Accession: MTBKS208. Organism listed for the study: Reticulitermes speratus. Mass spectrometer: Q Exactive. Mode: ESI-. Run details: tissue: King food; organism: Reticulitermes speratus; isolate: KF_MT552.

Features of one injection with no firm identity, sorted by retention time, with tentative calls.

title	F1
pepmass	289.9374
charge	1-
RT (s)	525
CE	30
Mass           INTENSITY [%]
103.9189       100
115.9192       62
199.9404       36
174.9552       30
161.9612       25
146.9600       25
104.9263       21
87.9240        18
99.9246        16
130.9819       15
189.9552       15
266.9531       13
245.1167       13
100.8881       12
Reads as inorganic or metal-containing ion.

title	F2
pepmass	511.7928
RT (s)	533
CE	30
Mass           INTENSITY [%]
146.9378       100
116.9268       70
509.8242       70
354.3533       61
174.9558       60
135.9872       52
Reads as inorganic or metal-containing ion.

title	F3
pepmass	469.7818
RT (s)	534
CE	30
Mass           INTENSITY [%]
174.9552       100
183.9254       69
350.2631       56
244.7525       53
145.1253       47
Reads as inorganic or metal-containing ion.

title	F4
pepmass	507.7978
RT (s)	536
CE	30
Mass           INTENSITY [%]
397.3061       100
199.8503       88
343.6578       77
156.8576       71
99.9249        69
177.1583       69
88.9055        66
Reads as inorganic or metal-containing ion.

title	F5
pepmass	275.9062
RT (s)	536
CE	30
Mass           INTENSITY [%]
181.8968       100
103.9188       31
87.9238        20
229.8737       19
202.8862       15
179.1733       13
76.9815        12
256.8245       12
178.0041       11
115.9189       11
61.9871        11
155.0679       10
Reads as inorganic or metal-containing ion.

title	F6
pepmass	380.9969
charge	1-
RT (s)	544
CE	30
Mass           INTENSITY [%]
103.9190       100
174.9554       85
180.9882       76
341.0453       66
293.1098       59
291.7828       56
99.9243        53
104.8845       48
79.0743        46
Reads as inorganic or metal-containing ion.

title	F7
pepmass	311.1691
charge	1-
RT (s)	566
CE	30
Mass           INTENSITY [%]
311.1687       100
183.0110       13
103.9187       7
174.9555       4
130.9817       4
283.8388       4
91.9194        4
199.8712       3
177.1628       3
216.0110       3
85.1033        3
Ion formula probably C17H27O3S-. This scan alone may not settle the call.

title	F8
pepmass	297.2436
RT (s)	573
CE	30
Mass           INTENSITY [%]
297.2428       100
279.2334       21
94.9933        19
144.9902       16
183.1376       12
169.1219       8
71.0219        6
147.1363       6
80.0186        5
Ion formula C18H33O3-; adduct and structure open.
